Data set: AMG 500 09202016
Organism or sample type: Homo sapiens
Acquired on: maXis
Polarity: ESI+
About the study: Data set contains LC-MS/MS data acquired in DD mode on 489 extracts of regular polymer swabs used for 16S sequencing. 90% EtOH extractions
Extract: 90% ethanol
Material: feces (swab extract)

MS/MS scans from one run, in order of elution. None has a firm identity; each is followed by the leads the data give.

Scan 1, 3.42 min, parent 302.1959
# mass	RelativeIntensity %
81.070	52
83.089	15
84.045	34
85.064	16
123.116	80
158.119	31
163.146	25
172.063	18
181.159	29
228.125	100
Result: Ion formula probably C15H28NO5+.

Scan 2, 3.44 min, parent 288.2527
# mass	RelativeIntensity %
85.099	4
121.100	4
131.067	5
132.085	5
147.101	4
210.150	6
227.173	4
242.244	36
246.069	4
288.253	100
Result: Ion C16H34NO3+, likely [M+H]+ of C16H33NO3; structure open.

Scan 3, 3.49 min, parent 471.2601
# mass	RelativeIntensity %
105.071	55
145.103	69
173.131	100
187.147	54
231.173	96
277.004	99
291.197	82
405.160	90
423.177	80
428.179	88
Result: Ion formula probably C24H39O9+. This scan alone may not settle the call. Some main peaks are unassigned, so the spectrum may be mixed.

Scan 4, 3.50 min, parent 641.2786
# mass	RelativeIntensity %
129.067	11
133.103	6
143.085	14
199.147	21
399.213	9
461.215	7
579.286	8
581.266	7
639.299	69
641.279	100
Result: Mass differences fit C6H12O6 to 461.215. Fragments with one fitting formula: 143.085 C11H11+.

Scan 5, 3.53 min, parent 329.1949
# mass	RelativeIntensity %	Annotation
79.054	11	C6H7+
83.085	6	C6H11+
93.070	17	C7H9+
95.086	6	C7H11+
107.084	26	C8H11+
121.101	11	C9H13+
149.132	100	C11H17+
150.134	9
167.143	4	C11H19O+
189.162	8
Result: Ion C17H29O6+, likely [M+H]+ of C17H28O6; structure open. Class: Carboxylic acids and derivatives.

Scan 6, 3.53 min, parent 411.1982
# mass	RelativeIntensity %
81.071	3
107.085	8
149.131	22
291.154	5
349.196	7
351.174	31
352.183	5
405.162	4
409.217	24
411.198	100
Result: Composition C19H32NaO8+; not identified further. This scan alone may not settle the call.

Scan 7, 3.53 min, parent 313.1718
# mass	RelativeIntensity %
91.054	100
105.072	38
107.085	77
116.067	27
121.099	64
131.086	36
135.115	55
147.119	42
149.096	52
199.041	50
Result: Fragments with one fitting formula: 131.086 C10H11+, 107.085 C8H11+, 91.054 C7H7+.

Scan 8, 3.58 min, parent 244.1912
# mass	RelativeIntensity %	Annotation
81.070	23	C6H9+
123.115	20
158.156	7
167.142	6	C11H19O+ (C2H7NO2 lost)
174.183	12
184.170	100	C11H22NO+ (C2H4O2 lost)
198.184	8
202.179	23	C11H24NO2+ (C2H2O lost)
228.233	6
244.192	6	C13H26NO3+ precursor
Result: Ion formula probably C13H26NO3+. This scan alone may not settle the call.
Possible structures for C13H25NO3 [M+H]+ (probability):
- 11-acetamidoundecanoic acid, CC(=O)NCCCCCCCCCCC(=O)O (0.13)
- none of these (0.87)

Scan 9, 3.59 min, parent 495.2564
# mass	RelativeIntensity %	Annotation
107.086	8	C8H11+
131.085	8	C10H11+
175.148	13	C13H19+
176.152	8
375.216	14
435.237	19
437.212	10	C21H34NaO8+ (C3H6O lost)
446.150	8
493.243	8
495.256	100	C24H40NaO9+ precursor
Result: Ion formula probably C24H40NaO9+.

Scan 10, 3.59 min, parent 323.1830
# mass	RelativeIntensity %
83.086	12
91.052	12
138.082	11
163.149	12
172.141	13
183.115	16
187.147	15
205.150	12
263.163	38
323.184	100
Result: Ion formula probably C16H28NaO5+.

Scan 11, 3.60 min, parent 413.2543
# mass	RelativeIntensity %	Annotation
105.070	18	C8H9+
119.085	21	C9H11+
133.102	29	C10H13+
175.149	91	C13H19+
215.179	18	C16H23+
233.186	31
351.179	20	C19H27O6+ (C3H10O lost)
411.201	44
411.251	100
413.256	26	C22H37O7+ precursor
Result: Ion C22H37O7+, likely [M+H]+ of C22H36O7; structure open. This scan alone may not settle the call.

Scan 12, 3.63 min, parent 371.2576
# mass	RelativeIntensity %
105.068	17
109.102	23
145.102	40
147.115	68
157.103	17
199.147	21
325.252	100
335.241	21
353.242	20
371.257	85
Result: Composition C24H35O3+; not identified further. This scan alone may not settle the call.

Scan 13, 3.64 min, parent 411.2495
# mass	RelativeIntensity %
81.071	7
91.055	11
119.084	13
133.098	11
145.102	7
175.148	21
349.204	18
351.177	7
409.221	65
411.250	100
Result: Ion formula probably C24H36NaO4+. This scan alone may not settle the call.

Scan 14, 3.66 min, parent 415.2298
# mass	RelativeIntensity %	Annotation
91.053	10	C7H7+
95.088	5
105.070	7	C8H9+
107.084	7	C8H11+
119.085	100	C9H11+
120.088	5
133.100	11	C10H13+
135.080	14	C9H11O+
175.149	60	C13H19+
176.151	5
Result: Ion C21H35O8+, likely [M+H]+ of C21H34O8; structure open. This scan alone may not settle the call.

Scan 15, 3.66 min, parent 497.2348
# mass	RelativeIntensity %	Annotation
91.054	6	C7H7+
105.071	5	C8H9+
119.085	11	C9H11+
133.100	7
175.146	25
435.230	7
437.212	22	C21H34NaO8+ (C2H4O2 lost)
438.216	7
495.256	23
497.236	100	C23H38NaO10+ precursor
Result: Ion formula probably C23H38NaO10+.

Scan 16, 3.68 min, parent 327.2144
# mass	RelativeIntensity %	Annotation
79.054	23	C6H7+
91.057	56
93.070	17	C7H9+
95.086	37	C7H11+
103.054	15	C8H7+
107.087	33
133.101	15	C10H13+
149.133	100	C11H17+
189.164	90	C14H21+
207.175	51	C14H23O+
Result: Ion C18H31O5+, likely [M+H]+ of C18H30O5; structure open. This scan alone may not settle the call.

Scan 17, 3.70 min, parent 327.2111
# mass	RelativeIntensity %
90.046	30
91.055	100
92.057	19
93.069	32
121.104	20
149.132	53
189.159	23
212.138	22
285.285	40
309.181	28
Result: Fragments with one fitting formula: 149.132 C11H17+, 93.069 C7H9+, 91.055 C7H7+.

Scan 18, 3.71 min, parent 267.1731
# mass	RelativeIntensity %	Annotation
80.973	9	H2O3P+
95.083	10
98.983	100	H4O4P+
107.085	11	C8H11+
107.880	10
116.997	10
149.058	6
203.085	7
237.012	8
265.180	5
Result: Ion C12H28O4P+, likely [M+H]+ of C12H27O4P; structure open. This scan alone may not settle the call.
Possible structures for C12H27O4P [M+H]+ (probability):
- Tributyl phosphate, CCCCOP(=O)(OCCCC)OCCCC (0.20)
- Triisobutyl phosphate, CC(C)COP(=O)(OCC(C)C)OCC(C)C (0.03)
- none of these (0.77)

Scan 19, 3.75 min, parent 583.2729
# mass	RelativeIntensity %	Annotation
95.086	4	C7H11+
117.069	4	C9H9+
145.101	9	C11H13+
159.114	5
201.163	13	C15H21+
463.232	4
521.273	4	C26H42NaO9+ (CH2O3 lost)
523.252	12
581.295	21
583.272	100	C27H44NaO12+ precursor
Result: Ion formula probably C27H44NaO12+. This scan alone may not settle the call.

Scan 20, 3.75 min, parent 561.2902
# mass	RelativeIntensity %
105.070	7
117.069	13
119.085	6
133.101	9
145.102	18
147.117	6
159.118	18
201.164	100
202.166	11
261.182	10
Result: Fragments with one fitting formula: 159.118 C12H15+, 147.117 C11H15+, 145.102 C11H13+, 133.101 C10H13+, 119.085 C9H11+, 117.069 C9H9+, 105.070 C8H9+.

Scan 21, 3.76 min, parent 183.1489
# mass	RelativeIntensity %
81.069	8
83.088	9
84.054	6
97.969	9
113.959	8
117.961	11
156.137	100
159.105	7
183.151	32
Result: Composition C10H19N2O+; not identified further. This scan alone may not settle the call.

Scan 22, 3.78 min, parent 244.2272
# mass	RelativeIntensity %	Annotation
103.060	4
123.119	4
184.198	7
185.795	4
202.216	84	C12H28NO+ (C2H2O lost)
203.216	5
211.126	3
226.215	15	C14H28NO+ (H2O lost)
227.226	4
244.228	100	C14H30NO2+ precursor
Result: Ion formula probably C14H30NO2+. This scan alone may not settle the call.

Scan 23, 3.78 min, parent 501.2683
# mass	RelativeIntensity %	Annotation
95.086	14	C7H11+
117.069	11	C9H9+
119.084	13
131.086	14	C10H11+
133.100	11	C10H13+
145.100	11
147.114	16
159.117	13	C12H15+
199.132	11	C11H19O3+
201.163	100	C15H21+
Result: Ion C25H41O10+, likely [M+H]+ of C25H40O10; structure open.

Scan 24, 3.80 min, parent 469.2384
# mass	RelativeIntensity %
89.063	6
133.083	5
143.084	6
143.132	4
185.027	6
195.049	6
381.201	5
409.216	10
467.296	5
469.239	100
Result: Ion formula probably C26H38NaO4S+. Another ion of the same compound would help confirm this.

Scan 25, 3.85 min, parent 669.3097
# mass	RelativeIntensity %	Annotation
95.086	6	C7H11+
157.101	6	C12H13+
185.130	7
227.178	24	C17H23+
228.183	6
487.270	5	C28H39O7+
489.247	8	C25H38NaO8+
609.289	5
667.329	23
669.311	100	C31H50NaO14+ precursor
Result: Ion formula probably C31H50NaO14+. This scan alone may not settle the call.

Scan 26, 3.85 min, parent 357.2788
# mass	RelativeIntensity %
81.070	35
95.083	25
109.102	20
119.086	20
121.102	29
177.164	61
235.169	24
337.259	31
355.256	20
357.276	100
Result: Ion formula probably C24H37O2+.

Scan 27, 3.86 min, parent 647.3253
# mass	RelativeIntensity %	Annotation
89.060	19	C4H9O2+
95.085	20	C7H11+
105.070	11	C8H9+
117.069	11	C9H9+
119.085	11	C9H11+
145.100	13	C11H13+
171.117	13	C13H15+
227.179	100	C17H23+
228.182	14
287.198	27
Result: Ion formula probably C31H51O14+. Another ion of the same compound would help confirm this.

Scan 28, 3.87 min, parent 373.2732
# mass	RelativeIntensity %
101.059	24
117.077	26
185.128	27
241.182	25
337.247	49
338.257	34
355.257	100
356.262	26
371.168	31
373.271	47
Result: Ion formula probably C24H37O3+. Some main peaks are unassigned, so the spectrum may be mixed.

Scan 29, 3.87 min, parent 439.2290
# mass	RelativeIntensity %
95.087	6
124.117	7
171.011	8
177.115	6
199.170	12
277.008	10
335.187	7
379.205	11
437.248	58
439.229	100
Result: Ion formula probably C21H36NaO8+. This scan alone may not settle the call.

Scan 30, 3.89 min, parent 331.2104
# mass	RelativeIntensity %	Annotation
81.069	35	C6H9+
93.068	8
95.086	100	C7H11+
109.099	17
135.119	8
151.148	41	C11H19+
152.150	11
191.177	11
227.206	9
271.186	10
Result: Ion formula probably C17H31O6+.
